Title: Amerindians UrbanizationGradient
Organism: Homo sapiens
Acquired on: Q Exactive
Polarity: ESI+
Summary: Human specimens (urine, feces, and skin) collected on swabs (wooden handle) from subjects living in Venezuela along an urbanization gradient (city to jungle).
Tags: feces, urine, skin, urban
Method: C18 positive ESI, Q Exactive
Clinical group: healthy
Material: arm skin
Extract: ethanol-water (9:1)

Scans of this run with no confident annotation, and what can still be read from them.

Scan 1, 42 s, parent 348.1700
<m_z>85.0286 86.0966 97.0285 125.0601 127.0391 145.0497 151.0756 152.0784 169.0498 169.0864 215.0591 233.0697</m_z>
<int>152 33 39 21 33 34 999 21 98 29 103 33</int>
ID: Fragments with one fitting formula: 85.0286 C4H5O2+.

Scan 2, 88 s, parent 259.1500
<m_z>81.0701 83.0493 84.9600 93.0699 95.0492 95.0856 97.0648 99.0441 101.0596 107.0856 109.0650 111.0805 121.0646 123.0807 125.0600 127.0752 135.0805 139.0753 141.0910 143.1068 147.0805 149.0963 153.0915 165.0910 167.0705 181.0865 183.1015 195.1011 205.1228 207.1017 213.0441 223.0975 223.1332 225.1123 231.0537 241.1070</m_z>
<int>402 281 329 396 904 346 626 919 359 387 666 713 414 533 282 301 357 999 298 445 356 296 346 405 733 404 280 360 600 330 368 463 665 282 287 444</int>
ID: Fragments with one fitting formula: 107.0856 C8H11+, 93.0699 C7H9+, 81.0701 C6H9+.

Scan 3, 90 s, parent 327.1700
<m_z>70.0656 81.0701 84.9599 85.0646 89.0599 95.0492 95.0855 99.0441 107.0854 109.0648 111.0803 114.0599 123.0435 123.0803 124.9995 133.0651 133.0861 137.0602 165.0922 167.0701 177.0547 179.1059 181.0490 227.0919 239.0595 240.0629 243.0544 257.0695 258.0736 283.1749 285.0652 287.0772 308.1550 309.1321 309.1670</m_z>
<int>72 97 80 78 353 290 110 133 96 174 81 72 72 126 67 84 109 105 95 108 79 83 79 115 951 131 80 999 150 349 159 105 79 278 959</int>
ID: Fragments with one fitting formula: 109.0648 C7H9O+, 95.0492 C6H7O+, 89.0599 C4H9O2+. Possible markers: 89.0599 (polyethylene glycol unit).

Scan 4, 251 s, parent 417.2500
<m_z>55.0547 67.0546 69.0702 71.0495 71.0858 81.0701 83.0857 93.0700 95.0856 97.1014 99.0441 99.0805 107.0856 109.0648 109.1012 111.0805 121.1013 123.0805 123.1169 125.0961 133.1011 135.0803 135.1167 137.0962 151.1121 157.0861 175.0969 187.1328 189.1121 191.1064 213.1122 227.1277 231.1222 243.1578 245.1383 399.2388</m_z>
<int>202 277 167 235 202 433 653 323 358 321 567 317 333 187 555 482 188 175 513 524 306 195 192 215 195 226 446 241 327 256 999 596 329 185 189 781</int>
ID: Best ion formula, uncertain: C21H37O8+. This ion alone may not settle the call.

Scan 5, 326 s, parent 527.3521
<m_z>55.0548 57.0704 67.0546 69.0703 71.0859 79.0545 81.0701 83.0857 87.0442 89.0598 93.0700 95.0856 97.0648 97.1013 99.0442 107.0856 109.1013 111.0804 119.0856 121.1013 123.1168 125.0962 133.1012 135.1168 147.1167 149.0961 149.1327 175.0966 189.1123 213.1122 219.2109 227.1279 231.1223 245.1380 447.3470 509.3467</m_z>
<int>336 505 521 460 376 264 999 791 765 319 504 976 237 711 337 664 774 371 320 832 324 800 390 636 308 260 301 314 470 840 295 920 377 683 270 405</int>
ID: Tentative formulas, best first: C28H51N2O5S+, score 0.24. Fragments with one fitting formula: 95.0856 C7H11+, 83.0857 C6H11+, 81.0701 C6H9+.

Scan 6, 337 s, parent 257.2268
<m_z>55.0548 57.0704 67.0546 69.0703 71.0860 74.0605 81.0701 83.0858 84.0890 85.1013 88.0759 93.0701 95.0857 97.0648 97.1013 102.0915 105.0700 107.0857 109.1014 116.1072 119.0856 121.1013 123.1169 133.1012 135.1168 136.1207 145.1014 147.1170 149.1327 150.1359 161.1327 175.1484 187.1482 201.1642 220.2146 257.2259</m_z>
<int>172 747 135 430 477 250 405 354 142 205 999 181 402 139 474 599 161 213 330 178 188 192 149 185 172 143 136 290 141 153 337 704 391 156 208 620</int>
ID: Best ion formula, uncertain: C19H29+. Possibly formed in the source.

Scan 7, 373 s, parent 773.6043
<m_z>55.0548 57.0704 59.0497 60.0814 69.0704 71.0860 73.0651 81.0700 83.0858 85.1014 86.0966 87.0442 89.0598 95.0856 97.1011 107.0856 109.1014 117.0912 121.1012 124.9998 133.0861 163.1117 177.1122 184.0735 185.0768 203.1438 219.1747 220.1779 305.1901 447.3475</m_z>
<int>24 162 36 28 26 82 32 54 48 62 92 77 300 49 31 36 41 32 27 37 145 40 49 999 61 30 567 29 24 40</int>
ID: Fragments with one fitting formula: 89.0598 C4H9O2+, 86.0966 C5H12N+, 57.0704 C4H9+. Possible markers: 89.0598 (polyethylene glycol unit).

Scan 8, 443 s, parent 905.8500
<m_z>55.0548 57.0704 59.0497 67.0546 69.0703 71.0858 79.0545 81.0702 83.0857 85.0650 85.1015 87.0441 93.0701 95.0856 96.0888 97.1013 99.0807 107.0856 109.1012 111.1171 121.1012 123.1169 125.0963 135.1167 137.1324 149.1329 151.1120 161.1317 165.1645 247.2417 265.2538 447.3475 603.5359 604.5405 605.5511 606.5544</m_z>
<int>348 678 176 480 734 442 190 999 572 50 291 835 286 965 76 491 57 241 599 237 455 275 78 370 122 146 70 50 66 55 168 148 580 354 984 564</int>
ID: Fragments with one fitting formula: 95.0856 C7H11+, 87.0441 C4H7O2+, 81.0702 C6H9+.
